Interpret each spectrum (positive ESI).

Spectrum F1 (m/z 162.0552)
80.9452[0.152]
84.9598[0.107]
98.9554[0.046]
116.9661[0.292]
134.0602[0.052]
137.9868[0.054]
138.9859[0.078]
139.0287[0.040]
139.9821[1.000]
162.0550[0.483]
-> Composition C9H8NO2+; not identified further. Possibly formed in the source. Some main peaks are unassigned, so the spectrum may be mixed. Retention time: 88 s.

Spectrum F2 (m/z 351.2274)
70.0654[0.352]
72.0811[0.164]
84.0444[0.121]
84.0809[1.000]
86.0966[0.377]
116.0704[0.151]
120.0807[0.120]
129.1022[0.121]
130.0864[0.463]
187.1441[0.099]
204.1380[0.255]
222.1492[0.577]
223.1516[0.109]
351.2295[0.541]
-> Best ion formula, uncertain: C19H31N2O4+. (p = 0.67). Retention time: 93 s.
Fragment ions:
  351.2295: C19H31N2O4+ precursor
  222.1492: C13H20NO2+
  204.1380: C13H18NO+
  187.1441: C9H19N2O2+
  130.0864: C6H12NO2+
  129.1022: C6H13N2O+
  120.0807: C8H10N+
  116.0704: C5H10NO2+
  86.0966: C5H12N+
  84.0809: C5H10N+
  84.0444: C4H6NO+
  72.0811: C4H10N+
  70.0654: C4H8N+

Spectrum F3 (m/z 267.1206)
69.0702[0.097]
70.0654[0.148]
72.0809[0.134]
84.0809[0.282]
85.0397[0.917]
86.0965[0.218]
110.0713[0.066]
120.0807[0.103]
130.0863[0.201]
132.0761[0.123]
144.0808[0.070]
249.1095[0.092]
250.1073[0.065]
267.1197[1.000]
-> Losses from the precursor: H2O to 249.1095. Small ions: 144.0808 C10H10N+, 130.0863 C6H12NO2+, 120.0807 C8H10N+, 86.0965 C5H12N+, 85.0397 C3H5N2O+, 84.0809 C5H10N+, 72.0809 C4H10N+, 70.0654 C4H8N+, 69.0702 C5H9+. Often a marker: 86.0965 (leucine or isoleucine immonium), 84.0809 (lysine or pipecolate immonium), 70.0654 (proline immonium); isomers are possible. Ranked ion formulas (unconfirmed): C10H15N6O3+ (score 0.40, explains 90%). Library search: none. Retention time: 107 s.

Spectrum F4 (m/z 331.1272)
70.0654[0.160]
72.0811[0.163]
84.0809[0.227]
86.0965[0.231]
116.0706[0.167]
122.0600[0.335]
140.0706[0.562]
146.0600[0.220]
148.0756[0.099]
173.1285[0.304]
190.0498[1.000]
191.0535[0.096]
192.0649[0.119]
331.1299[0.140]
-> Best ion formula, uncertain: C17H19N2O5+. (p = 0.50). Retention time: 108 s.
Fragment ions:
  331.1299: C17H19N2O5+ precursor
  192.0649: C10H10NO3+
  190.0498: C10H8NO3+
  148.0756: C9H10NO+
  146.0600: C9H8NO+
  140.0706: C7H10NO2+
  122.0600: C7H8NO+
  116.0706: C5H10NO2+
  86.0965: C5H12N+
  84.0809: C5H10N+
  72.0811: C4H10N+
  70.0654: C4H8N+

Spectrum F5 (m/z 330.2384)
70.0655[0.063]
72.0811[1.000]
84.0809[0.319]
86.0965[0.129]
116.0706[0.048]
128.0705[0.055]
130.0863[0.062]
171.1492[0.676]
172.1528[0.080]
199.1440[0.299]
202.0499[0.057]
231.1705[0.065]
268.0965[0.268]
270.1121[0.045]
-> Ion C16H32N3O4+, likely [M+H]+ of C16H31N3O4; structure open. (p = 0.94). Retention time: 126 s.
Chance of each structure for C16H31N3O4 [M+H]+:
  Val-Val-Leu, CC(C)CC(NC(=O)C(NC(=O)C(N)C(C)C)C(C)C)C(=O)O: 0.29
  Val-Val-Ile, CCC(C)C(NC(=O)C(NC(=O)C(N)C(C)C)C(C)C)C(=O)O: 0.18
  none of these: 0.53
Fragment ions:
  231.1705: C11H23N2O3+ loss of C5H9NO
  199.1440: C10H19N2O2+
  171.1492: C9H19N2O+
  130.0863: C6H12NO2+
  128.0705: C6H10NO2+
  116.0706: C5H10NO2+
  86.0965: C5H12N+
  84.0809: C5H10N+
  72.0811: C4H10N+
  70.0655: C4H8N+

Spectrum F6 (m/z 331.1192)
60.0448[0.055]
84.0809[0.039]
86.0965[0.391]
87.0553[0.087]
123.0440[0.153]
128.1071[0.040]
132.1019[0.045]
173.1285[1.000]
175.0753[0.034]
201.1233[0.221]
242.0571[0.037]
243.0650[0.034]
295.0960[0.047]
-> Small ions: 87.0553 C3H7N2O+, 86.0965 C5H12N+, 60.0448 C2H6NO+. Often a marker: 86.0965 (leucine or isoleucine immonium); isomers are possible. No formula scored well. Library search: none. Retention time: 135 s.

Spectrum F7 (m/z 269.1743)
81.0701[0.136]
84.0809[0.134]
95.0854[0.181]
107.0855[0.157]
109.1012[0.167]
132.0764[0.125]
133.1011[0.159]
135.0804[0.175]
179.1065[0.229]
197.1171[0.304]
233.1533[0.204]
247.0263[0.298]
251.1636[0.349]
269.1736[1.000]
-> Losses from the precursor: H2O to 251.1636, 2 H2O to 233.1533. Small ions: 109.1012 C8H13+, 107.0855 C8H11+, 95.0854 C7H11+, 84.0809 C5H10N+, 81.0701 C6H9+. Often a marker: 84.0809 (lysine or pipecolate immonium); isomers are possible. No formula scored well. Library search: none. Retention time: 136 s.

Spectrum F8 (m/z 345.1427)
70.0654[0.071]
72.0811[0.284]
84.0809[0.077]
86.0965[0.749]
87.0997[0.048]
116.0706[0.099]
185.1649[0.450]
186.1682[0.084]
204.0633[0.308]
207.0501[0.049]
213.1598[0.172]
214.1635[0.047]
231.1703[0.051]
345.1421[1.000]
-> Best ion formula, uncertain: C18H21N2O5+. This ion alone may not settle the call. (p = 0.74). Retention time: 142 s.
Fragment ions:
  345.1421: C18H21N2O5+ precursor
  116.0706: C5H10NO2+
  86.0965: C5H12N+
  84.0809: C5H10N+
  72.0811: C4H10N+
  70.0654: C4H8N+

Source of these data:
Species: Mus musculus
Acquired on: Q Exactive
Study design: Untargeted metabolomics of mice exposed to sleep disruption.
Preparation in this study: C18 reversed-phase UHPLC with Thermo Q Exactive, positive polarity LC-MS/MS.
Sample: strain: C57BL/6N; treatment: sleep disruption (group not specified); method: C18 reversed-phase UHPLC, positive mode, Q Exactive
Study: ONR MouseStudy
